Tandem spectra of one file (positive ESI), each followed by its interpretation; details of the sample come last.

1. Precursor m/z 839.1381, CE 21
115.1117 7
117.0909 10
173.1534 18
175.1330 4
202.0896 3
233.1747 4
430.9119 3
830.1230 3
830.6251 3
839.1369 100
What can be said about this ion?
No formula scored well. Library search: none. The spectrum may be mixed. Retention 348 s.

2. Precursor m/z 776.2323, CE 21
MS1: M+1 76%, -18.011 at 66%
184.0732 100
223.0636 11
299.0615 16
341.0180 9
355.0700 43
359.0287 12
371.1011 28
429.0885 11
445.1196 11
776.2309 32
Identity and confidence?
Reads as siloxane background ion. Retention 359 s.

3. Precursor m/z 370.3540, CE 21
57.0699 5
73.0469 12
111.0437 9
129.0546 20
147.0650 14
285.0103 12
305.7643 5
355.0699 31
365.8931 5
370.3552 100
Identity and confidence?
No formula scored well. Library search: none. Retention 359 s.

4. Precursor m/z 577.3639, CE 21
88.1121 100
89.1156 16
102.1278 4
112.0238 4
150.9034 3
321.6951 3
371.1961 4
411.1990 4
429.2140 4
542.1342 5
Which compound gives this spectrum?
Ranked ion formulas (unconfirmed): C35H49N2O5+ 0.30. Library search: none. The spectrum may be mixed. Retention 360 s.

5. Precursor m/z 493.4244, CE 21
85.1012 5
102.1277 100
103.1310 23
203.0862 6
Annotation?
No formula scored well. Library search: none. Retention 361 s.

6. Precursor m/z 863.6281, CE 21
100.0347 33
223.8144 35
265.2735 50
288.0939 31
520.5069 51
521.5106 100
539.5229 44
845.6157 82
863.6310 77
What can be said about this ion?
Composition C46H88NO13+; not identified further. The selected precursor is its M+1 isotope peak. Retention 362 s.

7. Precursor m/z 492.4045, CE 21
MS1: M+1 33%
85.1012 6 C6H13+
102.1277 100 C6H16N+
492.4040 9 C30H54NO4+ precursor
Best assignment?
[M+H]+ of C30H53NO4; best candidate, uncertain: CCCCCCNC(=O)CCC(C)C1CCC2C3C(O)CC4CC(O)CCC4(C)C3CC(O)C12C. Retention 362 s.
Possible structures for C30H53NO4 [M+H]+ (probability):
  CCCCCCNC(=O)CCC(C)C1CCC2C3C(O)CC4CC(O)CCC4(C)C3CC(O)C12C (51%)
  CCCCCCNC(=O)CCC(C)C1CCC2C3C(O)C(O)C4CC(O)CCC4(C)C3CCC12C (in silico) (4%)
  not listed (45%)

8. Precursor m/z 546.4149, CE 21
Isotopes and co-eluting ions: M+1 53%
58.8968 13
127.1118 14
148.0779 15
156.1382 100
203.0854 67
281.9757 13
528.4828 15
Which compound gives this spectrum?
Ranked ion formulas (unconfirmed): C33H56NO5+ 0.61. If C33H56NO5+: peaks explained: 203.0854 C16H11+, 156.1382 C9H18NO+, 127.1118 C8H15O+. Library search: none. Retention 362 s.

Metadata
Organism: Homo sapiens; human cytomegalovirus
MS platform: Thermo Orbitrap Exploris 240
Study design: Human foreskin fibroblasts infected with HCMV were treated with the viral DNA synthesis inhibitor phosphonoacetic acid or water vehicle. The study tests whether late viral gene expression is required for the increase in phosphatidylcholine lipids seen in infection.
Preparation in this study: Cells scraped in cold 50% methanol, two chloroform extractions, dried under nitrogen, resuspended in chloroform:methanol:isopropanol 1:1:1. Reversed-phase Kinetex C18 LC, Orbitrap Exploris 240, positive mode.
This injection: strain: primary human foreskin fibroblasts (HFF); method: positive mode, reversed phase C18; material: cultured primary fibroblast cells; treatment: HCMV infection with vehicle (water); time: 72 hours post infection
Project: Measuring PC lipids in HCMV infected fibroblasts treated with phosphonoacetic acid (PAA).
